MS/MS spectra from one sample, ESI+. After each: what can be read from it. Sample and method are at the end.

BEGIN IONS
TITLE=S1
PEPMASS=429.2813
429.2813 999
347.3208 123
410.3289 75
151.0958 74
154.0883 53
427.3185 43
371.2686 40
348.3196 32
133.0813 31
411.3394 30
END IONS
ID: Unknown. Retention 366 s.

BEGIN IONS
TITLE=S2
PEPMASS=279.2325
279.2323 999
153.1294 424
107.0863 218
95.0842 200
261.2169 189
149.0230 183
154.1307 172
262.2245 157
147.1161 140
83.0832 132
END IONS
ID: Best ion formula, uncertain: C18H31O2+. Retention 374 s.

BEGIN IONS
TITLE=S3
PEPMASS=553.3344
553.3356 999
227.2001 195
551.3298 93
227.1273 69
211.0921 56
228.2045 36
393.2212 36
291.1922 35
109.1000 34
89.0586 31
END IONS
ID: Best ion formula, uncertain: C30H49O9+. This scan alone may not settle the call. Retention 367 s.

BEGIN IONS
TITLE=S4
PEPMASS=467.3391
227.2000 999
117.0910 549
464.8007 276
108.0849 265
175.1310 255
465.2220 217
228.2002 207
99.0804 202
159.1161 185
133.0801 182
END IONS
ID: Low-mass fragments fit 159.1161 C12H15+, 117.0910 C6H13O2+, 99.0804 C6H11O+. Retention 368 s.

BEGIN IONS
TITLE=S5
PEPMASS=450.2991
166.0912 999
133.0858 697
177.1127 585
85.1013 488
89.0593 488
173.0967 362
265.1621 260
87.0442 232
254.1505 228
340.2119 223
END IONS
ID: Low-mass fragments fit 133.0858 C6H13O3+, 89.0593 C4H9O2+, 87.0442 C4H7O2+, 85.1013 C6H13+. Possible markers: 133.0858 (polyethylene glycol unit), 89.0593 (polyethylene glycol unit). Retention 360 s.

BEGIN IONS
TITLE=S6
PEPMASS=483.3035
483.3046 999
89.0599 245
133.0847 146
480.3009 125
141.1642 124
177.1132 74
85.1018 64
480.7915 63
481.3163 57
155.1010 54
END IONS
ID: Low-mass fragments fit 141.1642 C10H21+, 89.0599 C4H9O2+. Possible markers: 89.0599 (polyethylene glycol unit). Retention 360 s.

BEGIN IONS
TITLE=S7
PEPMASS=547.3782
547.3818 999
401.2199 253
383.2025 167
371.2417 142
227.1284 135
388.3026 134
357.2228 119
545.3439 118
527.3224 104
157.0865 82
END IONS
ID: No annotation. Retention 359 s.

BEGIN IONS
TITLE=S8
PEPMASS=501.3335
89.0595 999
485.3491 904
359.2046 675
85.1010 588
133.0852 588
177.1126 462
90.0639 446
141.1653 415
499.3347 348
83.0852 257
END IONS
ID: Low-mass fragments fit 89.0595 C4H9O2+, 85.1010 C6H13+, 83.0852 C6H11+. Possible markers: 89.0595 (polyethylene glycol unit). Retention 376 s.

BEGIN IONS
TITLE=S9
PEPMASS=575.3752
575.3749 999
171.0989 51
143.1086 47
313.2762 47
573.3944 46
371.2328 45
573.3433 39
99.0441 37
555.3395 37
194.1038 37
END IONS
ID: Best ion formula, uncertain: C28H56NaO10+. This scan alone may not settle the call. Retention 367 s.

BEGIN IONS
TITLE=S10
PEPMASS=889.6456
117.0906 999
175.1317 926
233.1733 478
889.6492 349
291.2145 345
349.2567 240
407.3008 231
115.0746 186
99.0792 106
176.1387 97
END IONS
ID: Tentatively CC(O)COC(C)COC(C)COC(C)COC(C)COC(C)COC(C)COC(C)COC(C)COC(C)COC(C)COC(C)COC(C)COC(C)COC(C)CO (C45H92O16, [M+H]+). This scan alone may not settle the call. Retention 370 s.
Fragment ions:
  115.0746: C6H11O2+
  117.0906: C6H13O2+
  175.1317: C9H19O3+
  407.3008: C21H43O7+
  889.6492: precursor
Chance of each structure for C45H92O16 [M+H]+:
  CC(O)COC(C)COC(C)COC(C)COC(C)COC(C)COC(C)COC(C)COC(C)COC(C)COC(C)COC(C)COC(C)COC(C)COC(C)CO, p=0.65
  other, p=0.35

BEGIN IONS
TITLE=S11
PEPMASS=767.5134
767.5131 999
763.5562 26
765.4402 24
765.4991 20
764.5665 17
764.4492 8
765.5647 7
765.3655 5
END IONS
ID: Best ion formula, uncertain: C37H76NaO14+. This ion alone may not settle the call. Retention 362 s.

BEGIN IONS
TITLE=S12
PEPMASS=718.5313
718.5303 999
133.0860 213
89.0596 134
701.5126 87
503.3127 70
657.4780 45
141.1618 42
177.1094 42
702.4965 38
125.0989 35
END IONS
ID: Ion C35H76NO13+, likely [M+NH4]+ of C35H72O13; structure open. Retention 362 s.
Fragment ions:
  89.0596: C4H9O2+
  133.0860: C6H13O3+
  657.4780: C33H69O12+ (C2H7NO lost)
  702.4965: C34H72NO13+ (CH4 lost)
  718.5303: precursor
Chance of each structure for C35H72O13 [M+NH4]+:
  CCCCCCCCCCCOCCOCCOCCOCCOCCOCCOCCOCCOCCOCCOCCOCCO, p=0.21
  other, p=0.79

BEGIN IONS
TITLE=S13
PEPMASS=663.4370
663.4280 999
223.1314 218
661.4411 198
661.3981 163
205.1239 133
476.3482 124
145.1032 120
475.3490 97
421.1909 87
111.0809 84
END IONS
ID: Low-mass fragments fit 111.0809 C7H11O+. Retention 366 s.

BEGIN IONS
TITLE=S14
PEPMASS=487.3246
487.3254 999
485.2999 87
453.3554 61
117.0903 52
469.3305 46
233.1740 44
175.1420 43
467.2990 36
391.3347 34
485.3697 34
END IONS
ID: Best ion formula, uncertain: C24H48NaO8+. This ion alone may not settle the call. Retention 368 s.

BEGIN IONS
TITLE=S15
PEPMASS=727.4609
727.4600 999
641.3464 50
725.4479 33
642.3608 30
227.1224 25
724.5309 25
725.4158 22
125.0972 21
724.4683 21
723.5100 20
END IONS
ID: Best ion formula, uncertain: C39H67O12+. This scan alone may not settle the call. Retention 372 s.

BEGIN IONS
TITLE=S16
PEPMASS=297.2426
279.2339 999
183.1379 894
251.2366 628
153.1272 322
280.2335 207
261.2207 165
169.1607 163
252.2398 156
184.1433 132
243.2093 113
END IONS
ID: Ion C18H33O3+, likely [M+H]+ of C18H32O3; structure open. Retention 373 s.
Fragment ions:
  153.1272: C10H17O+ (C8H16O2 lost)
  183.1379: C11H19O2+ (C7H14O lost)
  251.2366: C17H31O+ (CH2O2 lost)
  261.2207: C18H29O+ (2 H2O lost)

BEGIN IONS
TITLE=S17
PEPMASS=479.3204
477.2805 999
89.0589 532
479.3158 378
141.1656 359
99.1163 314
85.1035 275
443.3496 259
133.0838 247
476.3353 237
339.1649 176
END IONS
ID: Low-mass fragments fit 99.1163 C7H15+. Retention 377 s.

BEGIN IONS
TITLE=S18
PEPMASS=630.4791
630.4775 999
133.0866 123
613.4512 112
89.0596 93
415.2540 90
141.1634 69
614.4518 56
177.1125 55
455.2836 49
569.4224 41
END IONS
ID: Ion C31H68NO11+, likely [M+NH4]+ of C31H64O11; structure open. Likely class: Organooxygen compounds. Retention 363 s.
Fragment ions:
  89.0596: C4H9O2+
  133.0866: C6H13O3+
  141.1634: C10H21+
  177.1125: C8H17O4+
  415.2540: C18H39O10+
  613.4512: C31H65O11+ (NH3 lost)
  630.4775: precursor
Chance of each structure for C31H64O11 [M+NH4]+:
  CCCCCCCCCCOCC(C)OCCOCCOCCOCCOCCOCCOCCOCCOCCO (in silico), p=0.11
  other, p=0.89

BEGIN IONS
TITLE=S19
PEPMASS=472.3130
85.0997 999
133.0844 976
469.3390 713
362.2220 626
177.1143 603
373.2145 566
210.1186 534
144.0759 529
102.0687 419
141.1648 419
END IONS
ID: Not annotated. Retention 360 s.

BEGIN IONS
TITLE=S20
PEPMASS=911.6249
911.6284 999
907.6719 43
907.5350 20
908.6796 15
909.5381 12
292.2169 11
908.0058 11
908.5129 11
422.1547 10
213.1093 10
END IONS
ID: Ion formula C45H92NaO16+; adduct and structure open. This ion alone may not settle the call. Retention 368 s.

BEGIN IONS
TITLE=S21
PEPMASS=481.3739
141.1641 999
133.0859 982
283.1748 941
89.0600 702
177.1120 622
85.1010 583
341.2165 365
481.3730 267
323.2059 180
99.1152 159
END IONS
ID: Best ion formula, uncertain: C25H53O8+. Retention 364 s.
Fragment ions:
  85.1010: C6H13+
  89.0600: C4H9O2+
  133.0859: C6H13O3+
  141.1641: C10H21+
  177.1120: C8H17O4+
  283.1748: C12H27O7+ (C13H26O lost)
  323.2059: C15H31O7+ (C10H22O lost)
  341.2165: C15H33O8+ (C10H20 lost)
  481.3730: precursor
Chance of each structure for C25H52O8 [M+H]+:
  CCCCCCCCCCOCC(C)OCCOCCOCCOCCOCCOCCO, p=0.14
  other, p=0.86

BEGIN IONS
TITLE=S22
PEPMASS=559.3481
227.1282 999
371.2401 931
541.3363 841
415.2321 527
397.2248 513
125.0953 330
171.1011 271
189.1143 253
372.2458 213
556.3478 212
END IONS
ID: Best ion formula, uncertain: C29H51O10+. Retention 370 s.
Fragment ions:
  125.0953: C8H13O+
  171.1011: C9H15O3+
  227.1282: C12H19O4+
  415.2321: C21H35O8+ (C8H16O2 lost)
  541.3363: C29H49O9+ (H2O lost)

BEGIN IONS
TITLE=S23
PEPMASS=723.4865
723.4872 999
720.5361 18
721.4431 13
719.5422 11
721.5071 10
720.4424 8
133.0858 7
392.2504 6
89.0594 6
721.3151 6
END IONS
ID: Ion formula C35H72NaO13+; adduct and structure open. This ion alone may not settle the call. Retention 361 s.

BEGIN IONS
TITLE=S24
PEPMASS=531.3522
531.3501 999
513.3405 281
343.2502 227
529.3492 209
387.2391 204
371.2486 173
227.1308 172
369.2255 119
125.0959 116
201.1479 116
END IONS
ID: Best ion formula, uncertain: C28H51O9+. Retention 367 s.

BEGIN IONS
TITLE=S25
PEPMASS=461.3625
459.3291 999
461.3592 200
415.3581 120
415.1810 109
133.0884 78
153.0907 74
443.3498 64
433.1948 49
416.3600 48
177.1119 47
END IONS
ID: Best ion formula, uncertain: C29H49O4+. This spectrum alone may not be enough to confirm it. Much of the strong signal is not assigned to this ion. Retention 359 s.

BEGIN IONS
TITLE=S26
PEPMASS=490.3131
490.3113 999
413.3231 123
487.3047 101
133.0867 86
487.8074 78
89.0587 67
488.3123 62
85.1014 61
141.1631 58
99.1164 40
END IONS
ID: Low-mass fragments fit 141.1631 C10H21+, 99.1164 C7H15+, 85.1014 C6H13+. Retention 376 s.

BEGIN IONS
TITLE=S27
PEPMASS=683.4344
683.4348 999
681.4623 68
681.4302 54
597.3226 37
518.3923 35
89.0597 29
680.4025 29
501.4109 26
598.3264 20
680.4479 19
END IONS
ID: Best ion formula, uncertain: C37H63O11+. This scan alone may not settle the call. Retention 374 s.

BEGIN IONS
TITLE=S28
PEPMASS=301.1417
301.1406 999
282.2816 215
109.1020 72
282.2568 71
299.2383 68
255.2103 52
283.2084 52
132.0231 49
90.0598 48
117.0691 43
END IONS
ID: Best ion formula, uncertain: C16H22NaO4+. This scan alone may not settle the call. Retention 366 s.

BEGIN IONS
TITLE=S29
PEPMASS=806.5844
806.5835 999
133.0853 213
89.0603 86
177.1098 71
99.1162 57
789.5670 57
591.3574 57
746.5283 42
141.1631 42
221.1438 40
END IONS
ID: Low-mass fragments fit 141.1631 C10H21+, 99.1162 C7H15+. Retention 361 s.

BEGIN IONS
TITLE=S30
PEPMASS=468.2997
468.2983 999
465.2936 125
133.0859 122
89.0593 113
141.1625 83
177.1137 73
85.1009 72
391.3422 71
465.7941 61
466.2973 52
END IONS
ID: Best ion formula, uncertain: C22H46NO7S+. Retention 377 s.
